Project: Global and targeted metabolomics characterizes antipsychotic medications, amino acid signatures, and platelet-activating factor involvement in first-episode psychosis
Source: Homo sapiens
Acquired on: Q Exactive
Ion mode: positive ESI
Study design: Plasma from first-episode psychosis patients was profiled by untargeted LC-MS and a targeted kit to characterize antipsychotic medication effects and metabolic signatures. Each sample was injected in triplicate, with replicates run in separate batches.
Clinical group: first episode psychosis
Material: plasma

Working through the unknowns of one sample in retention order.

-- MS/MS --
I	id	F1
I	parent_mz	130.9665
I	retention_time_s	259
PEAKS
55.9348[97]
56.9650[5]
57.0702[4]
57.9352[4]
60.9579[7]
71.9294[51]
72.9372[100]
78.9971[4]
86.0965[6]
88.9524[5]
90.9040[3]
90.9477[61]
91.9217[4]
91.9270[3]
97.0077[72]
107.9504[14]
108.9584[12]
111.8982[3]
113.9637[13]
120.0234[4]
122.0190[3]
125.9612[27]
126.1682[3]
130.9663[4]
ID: Reads as inorganic or metal-containing ion.

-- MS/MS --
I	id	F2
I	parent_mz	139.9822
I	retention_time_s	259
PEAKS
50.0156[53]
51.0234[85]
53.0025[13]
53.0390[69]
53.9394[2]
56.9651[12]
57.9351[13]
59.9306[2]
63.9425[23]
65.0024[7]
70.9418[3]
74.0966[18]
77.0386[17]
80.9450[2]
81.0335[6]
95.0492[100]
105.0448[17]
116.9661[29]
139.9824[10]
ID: Not annotated.

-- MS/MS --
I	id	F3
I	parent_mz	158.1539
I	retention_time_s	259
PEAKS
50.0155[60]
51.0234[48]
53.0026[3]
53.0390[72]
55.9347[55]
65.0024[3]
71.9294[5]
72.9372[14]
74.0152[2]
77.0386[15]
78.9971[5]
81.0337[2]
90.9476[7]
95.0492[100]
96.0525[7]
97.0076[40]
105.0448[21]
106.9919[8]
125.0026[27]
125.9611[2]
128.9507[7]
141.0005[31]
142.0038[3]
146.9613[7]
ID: Best ion formula, uncertain: C9H20NO+. The call may need more than this one scan. Some main peaks are unassigned, so the spectrum may be mixed.

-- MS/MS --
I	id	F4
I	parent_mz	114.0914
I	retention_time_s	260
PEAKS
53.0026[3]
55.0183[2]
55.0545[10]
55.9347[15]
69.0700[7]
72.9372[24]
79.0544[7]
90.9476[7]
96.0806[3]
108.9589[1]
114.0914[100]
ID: Ion formula C6H12NO+; adduct and structure open.

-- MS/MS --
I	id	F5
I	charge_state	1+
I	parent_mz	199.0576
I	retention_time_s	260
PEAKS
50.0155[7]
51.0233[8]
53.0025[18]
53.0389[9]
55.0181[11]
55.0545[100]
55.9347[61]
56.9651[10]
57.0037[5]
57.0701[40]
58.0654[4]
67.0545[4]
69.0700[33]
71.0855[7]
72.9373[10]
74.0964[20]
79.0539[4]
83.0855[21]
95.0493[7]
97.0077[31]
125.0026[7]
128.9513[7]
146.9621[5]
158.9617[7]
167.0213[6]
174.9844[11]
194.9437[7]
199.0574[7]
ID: Low-mass fragments fit 71.0855 C5H11+, 69.0700 C5H9+, 57.0701 C4H9+, 55.0545 C4H7+, 55.0181 C3H3O+, 53.0389 C4H5+.

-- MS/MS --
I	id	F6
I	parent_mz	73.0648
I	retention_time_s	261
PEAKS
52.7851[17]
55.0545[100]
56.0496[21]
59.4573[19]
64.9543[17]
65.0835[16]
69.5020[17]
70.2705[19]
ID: Ion formula C4H9O+; adduct and structure open. A better scan would help confirm this.

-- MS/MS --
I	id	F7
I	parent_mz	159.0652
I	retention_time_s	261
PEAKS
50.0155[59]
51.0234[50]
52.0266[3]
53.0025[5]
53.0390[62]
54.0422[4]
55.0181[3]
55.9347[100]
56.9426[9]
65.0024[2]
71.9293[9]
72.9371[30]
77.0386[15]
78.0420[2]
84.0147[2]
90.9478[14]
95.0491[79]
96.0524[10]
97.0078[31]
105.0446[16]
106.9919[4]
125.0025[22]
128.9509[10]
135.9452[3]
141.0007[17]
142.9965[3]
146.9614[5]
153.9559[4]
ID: Ion C7H11O4+, likely [M+H]+ of C7H10O4; structure open.
Peaks:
- m/z 50.0155 C4H2+•
- m/z 51.0234 C4H3+
- m/z 53.0025 C3HO+
- m/z 53.0390 C4H5+
- m/z 77.0386 C6H5+ (loss of CH6O4)
- m/z 95.0491 C6H7O+ (loss of CH2O2 + H2O)

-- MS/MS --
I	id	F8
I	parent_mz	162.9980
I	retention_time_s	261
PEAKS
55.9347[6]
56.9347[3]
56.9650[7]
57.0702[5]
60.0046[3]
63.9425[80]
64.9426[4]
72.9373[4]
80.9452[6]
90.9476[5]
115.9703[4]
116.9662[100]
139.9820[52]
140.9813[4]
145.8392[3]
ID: Reads as inorganic or metal-containing ion.
